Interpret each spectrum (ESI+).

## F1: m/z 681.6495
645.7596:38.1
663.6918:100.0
Ion formula C42H85N2O4+; adduct and structure open. A better scan would help confirm this. Much of the strong signal is not assigned to this ion. Retention 1899 s.

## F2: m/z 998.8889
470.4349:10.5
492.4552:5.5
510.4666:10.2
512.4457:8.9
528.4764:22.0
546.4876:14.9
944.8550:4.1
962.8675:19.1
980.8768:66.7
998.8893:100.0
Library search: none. Formula: undetermined. Neutral losses: H2O to 980.8768, 2 H2O to 962.8675. Retention 1904 s.

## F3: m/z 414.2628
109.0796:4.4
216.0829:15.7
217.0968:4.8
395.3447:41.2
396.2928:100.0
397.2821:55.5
Ion formula C25H36NO4+; adduct and structure open. A better scan would help confirm this. Much of the strong signal is not assigned to this ion. Retention 1910 s.

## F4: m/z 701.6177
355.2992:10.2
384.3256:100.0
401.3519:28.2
[M+H]+ of C44H80N2O4; a weak lead is CCCCCCC(O)CCCCCCCCCCC(=O)NCc1cccc(CNC(=O)CCCCCCCCCCC(O)CCCCCC)c1 or something close to it. Class: Fatty Acyls. Retention 1905 s.
Chance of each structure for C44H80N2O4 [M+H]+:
CCCCCCC(O)CCCCCCCCCCC(=O)NCc1cccc(CNC(=O)CCCCCCCCCCC(O)CCCCCC)c1: 0.53
other: 0.47

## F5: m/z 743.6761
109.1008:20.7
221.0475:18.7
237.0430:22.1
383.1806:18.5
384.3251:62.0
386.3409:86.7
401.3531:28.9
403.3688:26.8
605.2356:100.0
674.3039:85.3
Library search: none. Formula: undetermined. Low-mass fragments fit 109.1008 C8H13+. Retention 1900 s.

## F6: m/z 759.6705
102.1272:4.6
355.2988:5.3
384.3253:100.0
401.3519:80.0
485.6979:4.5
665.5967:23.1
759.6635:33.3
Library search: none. Tentative formulas, best first: C46H87N4O4+ 0.18. Retention 1897 s.

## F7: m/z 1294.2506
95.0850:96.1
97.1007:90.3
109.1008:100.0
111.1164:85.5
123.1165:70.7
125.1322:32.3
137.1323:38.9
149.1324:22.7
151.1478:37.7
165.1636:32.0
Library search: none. Formula: undetermined. Low-mass fragments fit 109.1008 C8H13+, 97.1007 C7H13+, 95.0850 C7H11+. Retention 1911 s.

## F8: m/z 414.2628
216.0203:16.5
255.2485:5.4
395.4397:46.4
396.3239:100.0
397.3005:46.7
Ion formula C25H36NO4+; adduct and structure open. A better scan would help confirm this. Much of the strong signal is not assigned to this ion. Retention 1900 s.

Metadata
Source given for the study: soil microbial community
MS platform: LTQ Orbitrap Velos Pro
Material: arid grassland soil
Method: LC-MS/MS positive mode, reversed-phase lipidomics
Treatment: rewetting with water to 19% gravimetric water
Time: 10 min after wet-up
Dataset: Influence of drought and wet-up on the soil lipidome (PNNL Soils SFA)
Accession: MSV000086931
